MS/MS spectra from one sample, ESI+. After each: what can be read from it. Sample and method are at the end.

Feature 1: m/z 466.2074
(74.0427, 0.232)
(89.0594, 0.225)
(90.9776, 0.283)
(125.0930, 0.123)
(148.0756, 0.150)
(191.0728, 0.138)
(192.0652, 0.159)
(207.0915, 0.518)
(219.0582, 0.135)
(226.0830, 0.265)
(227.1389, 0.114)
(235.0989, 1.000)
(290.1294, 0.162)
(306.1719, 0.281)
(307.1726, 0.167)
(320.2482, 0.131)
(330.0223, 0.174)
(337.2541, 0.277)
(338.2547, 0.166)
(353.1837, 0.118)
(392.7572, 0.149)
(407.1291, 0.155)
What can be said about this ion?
Fragments with one fitting formula: 89.0594 C4H9O2+. Eluted at 7.9 min.

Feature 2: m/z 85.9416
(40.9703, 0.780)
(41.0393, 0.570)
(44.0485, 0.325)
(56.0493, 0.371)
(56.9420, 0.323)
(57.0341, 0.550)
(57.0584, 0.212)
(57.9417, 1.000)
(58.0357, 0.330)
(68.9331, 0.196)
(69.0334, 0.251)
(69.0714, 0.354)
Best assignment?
Unassigned. Eluted at 7.9 min.

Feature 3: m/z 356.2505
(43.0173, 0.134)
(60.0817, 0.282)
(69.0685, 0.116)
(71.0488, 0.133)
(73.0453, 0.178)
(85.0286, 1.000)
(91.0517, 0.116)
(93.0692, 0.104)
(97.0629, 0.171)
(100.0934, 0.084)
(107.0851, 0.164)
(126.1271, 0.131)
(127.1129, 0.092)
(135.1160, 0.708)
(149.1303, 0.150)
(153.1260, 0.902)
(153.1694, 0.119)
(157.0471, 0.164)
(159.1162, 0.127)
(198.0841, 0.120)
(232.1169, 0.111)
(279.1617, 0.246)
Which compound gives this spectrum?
Neutral losses: C8H13NO5 to 153.1694. Fragments with one fitting formula: 126.1271 C8H16N+, 107.0851 C8H11+, 93.0692 C7H9+, 85.0286 C4H5O2+, 60.0817 C3H10N+, 43.0173 C2H3O+. Eluted at 8.0 min.

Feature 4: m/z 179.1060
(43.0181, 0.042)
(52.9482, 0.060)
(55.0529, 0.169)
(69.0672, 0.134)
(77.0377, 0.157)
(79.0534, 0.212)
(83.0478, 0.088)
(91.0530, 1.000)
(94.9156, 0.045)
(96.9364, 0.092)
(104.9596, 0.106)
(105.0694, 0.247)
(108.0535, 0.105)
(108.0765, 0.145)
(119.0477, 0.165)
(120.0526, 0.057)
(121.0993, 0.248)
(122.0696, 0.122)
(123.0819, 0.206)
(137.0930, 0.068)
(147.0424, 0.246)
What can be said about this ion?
Best ion formula, uncertain: C11H15O2+. This spectrum alone may not be enough to confirm it. Eluted at 8.0 min.

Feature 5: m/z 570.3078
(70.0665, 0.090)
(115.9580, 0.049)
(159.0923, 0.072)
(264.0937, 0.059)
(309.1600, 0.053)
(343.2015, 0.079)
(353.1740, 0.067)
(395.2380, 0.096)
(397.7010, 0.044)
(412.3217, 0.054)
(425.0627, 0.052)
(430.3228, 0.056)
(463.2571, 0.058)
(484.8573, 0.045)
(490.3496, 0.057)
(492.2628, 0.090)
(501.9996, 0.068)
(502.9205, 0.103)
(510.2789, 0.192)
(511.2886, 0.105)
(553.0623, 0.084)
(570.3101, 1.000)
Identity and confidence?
Neutral losses: C6H6 to 492.2628, SO3 to 490.3496. Eluted at 8.0 min.

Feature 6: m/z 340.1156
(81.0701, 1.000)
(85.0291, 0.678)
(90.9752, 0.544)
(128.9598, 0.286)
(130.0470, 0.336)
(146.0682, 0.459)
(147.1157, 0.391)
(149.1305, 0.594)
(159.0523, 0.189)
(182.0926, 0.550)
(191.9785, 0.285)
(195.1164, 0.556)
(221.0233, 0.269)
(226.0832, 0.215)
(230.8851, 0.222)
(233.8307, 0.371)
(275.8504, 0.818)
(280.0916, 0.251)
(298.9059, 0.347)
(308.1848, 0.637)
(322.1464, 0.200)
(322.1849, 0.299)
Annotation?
Fragments with one fitting formula: 85.0291 C4H5O2+, 81.0701 C6H9+. Eluted at 8.0 min.

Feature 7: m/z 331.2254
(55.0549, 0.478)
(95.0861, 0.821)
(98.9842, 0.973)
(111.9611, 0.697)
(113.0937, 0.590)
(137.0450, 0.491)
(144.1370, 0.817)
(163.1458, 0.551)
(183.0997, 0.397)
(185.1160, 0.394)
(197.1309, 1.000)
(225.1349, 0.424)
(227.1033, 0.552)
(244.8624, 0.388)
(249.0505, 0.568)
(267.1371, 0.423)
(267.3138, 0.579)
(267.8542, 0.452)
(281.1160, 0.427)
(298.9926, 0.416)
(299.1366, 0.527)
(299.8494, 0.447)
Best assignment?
Fragments with one fitting formula: 95.0861 C7H11+, 55.0549 C4H7+. Eluted at 8.1 min.

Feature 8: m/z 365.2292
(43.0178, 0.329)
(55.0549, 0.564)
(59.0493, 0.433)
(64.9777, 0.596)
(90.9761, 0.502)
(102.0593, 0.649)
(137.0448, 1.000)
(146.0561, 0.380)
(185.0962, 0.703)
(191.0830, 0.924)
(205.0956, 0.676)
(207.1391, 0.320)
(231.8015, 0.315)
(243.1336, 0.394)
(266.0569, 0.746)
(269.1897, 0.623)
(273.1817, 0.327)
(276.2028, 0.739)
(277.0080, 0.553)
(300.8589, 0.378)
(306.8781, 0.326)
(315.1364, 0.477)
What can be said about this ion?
Fragments with one fitting formula: 59.0493 C3H7O+, 55.0549 C4H7+, 43.0178 C2H3O+. Eluted at 8.1 min.

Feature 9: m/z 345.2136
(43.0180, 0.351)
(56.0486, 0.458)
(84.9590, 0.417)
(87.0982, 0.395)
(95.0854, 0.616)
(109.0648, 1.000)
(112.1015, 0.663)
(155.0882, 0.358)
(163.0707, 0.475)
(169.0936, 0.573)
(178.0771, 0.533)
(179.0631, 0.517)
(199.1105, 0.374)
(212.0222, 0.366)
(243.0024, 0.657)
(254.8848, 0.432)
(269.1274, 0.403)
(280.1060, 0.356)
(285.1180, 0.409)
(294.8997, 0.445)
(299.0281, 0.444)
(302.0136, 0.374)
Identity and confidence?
Fragments with one fitting formula: 95.0854 C7H11+, 56.0486 C3H6N+, 43.0180 C2H3O+. Eluted at 8.1 min.

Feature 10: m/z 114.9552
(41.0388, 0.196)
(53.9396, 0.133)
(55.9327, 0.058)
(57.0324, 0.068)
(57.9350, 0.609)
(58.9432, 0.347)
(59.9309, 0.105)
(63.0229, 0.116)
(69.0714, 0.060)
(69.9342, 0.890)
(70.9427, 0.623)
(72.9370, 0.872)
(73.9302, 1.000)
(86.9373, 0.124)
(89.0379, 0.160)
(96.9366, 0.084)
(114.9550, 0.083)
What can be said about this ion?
Likely inorganic or metal-containing ion. Estimated probability 0.80. Eluted at 8.1 min.

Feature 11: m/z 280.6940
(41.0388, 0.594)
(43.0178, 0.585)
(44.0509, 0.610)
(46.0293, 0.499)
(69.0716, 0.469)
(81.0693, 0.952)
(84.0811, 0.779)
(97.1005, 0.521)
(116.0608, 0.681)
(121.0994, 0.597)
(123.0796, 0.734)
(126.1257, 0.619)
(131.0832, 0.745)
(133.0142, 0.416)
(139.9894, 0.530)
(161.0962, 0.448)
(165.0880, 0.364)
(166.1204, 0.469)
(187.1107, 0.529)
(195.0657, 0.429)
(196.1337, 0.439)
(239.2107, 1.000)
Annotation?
Fragments with one fitting formula: 43.0178 C2H3O+, 41.0388 C3H5+. Eluted at 8.2 min.

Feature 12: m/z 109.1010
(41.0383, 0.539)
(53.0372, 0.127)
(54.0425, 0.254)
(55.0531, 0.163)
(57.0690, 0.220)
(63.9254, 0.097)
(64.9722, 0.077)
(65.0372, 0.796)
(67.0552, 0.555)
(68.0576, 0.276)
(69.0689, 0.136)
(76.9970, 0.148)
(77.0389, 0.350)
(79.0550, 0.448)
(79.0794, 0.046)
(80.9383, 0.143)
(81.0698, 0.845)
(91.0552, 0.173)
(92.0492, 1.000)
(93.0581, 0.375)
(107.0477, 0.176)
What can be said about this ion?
Best ion formula, uncertain: C8H13+. Eluted at 8.2 min.

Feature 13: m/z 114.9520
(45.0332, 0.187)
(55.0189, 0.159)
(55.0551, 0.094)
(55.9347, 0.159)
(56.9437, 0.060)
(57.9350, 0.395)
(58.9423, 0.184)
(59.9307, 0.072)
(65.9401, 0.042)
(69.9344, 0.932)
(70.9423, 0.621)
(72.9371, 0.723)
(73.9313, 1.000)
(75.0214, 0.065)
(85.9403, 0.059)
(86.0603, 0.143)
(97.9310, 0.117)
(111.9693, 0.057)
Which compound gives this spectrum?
Likely inorganic or metal-containing ion. Estimated probability 0.80. Eluted at 8.2 min.

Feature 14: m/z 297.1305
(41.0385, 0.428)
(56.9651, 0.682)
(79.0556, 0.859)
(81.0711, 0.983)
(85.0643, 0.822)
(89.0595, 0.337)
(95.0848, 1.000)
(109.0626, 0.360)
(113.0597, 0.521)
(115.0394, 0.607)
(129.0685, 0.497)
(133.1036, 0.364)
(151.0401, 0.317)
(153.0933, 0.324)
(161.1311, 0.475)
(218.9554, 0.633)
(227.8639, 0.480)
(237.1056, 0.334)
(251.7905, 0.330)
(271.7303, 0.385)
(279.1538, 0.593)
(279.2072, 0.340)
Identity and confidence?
Best ion formula, uncertain: C13H22NaO6+. This spectrum alone may not be enough to confirm it. Eluted at 8.3 min.

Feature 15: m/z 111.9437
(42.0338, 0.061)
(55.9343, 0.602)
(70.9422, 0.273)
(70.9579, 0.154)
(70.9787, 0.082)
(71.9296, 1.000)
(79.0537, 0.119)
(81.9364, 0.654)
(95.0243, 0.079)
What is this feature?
Likely inorganic or metal-containing ion. Estimated probability 0.80. Eluted at 8.3 min.

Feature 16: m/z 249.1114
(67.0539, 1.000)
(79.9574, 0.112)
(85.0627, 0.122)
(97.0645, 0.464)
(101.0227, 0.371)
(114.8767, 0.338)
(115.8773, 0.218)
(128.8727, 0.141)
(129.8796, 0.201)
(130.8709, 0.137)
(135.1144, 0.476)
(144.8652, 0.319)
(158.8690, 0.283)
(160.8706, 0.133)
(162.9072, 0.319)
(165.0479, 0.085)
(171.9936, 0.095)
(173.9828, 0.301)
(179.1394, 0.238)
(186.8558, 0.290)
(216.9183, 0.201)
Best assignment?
Fragments with one fitting formula: 101.0227 C4H5O3+, 67.0539 C5H7+. Eluted at 8.3 min.

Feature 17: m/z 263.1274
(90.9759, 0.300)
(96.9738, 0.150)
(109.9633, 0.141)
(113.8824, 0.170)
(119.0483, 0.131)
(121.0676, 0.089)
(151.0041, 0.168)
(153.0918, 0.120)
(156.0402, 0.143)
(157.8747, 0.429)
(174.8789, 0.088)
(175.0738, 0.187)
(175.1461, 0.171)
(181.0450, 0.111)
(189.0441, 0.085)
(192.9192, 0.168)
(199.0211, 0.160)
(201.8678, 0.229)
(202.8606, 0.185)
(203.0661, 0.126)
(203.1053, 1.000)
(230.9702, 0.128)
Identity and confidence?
Composition C15H19O4+; not identified further. Much of the strong signal is not assigned to this ion. Eluted at 8.3 min.

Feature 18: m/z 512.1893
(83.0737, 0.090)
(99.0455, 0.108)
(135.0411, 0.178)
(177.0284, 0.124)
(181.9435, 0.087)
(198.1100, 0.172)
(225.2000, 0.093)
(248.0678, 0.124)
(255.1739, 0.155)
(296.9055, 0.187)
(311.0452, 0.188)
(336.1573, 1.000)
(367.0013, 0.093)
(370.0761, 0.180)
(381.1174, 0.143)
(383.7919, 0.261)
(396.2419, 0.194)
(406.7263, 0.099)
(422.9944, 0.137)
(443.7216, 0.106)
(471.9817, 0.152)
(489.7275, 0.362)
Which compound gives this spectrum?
Neutral losses: C6H8O6 to 336.1573. Eluted at 8.3 min.

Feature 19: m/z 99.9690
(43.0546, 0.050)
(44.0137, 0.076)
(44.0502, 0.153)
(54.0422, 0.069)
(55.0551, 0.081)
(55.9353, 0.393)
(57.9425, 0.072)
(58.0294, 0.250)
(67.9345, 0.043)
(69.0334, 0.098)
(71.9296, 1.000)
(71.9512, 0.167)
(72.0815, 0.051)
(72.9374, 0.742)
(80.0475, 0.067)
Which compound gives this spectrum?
No confident match or formula. Eluted at 8.4 min.

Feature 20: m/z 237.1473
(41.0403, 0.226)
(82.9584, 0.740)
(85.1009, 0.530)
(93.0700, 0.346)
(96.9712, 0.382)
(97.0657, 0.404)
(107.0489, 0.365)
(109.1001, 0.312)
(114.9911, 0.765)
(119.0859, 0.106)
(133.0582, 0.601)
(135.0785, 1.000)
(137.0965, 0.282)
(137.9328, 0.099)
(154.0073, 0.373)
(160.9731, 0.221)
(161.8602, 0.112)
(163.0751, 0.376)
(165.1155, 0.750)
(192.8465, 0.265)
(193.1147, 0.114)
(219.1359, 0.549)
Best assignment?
Best ion formula, uncertain: C14H21O3+. This spectrum alone may not be enough to confirm it. Much of the strong signal is not assigned to this ion. Eluted at 8.4 min.

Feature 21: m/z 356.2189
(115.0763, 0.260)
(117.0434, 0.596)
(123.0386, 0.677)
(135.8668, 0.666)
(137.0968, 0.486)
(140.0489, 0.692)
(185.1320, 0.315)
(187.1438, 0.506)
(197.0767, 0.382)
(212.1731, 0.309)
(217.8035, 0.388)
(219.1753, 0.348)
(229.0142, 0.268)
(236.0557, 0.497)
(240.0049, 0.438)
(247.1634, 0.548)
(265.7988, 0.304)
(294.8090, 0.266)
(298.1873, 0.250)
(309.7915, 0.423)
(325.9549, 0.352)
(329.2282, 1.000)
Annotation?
Fragments with one fitting formula: 137.0968 C9H13O+, 115.0763 C6H11O2+. Eluted at 8.4 min.

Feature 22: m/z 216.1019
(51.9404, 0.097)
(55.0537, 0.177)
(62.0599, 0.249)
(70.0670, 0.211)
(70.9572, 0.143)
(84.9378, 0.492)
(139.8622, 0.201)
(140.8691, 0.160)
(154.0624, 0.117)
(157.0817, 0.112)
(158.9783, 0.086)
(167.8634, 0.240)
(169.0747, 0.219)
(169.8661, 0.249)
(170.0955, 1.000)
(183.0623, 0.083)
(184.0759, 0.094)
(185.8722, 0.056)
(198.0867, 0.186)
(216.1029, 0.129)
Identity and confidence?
C13H14NO2+; most likely C13H13NO2 as [M+H]+. No structure assigned. Much of the strong signal is not assigned to this ion. Eluted at 8.4 min.

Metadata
Sample origin: Homo sapiens
Mass spectrometer: 6545 Q-TOF LC/MS
Study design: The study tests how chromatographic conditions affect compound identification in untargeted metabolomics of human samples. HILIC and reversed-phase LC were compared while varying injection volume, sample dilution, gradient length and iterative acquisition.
Dose: 5 uL injection
Method: reversed-phase LC
Dataset: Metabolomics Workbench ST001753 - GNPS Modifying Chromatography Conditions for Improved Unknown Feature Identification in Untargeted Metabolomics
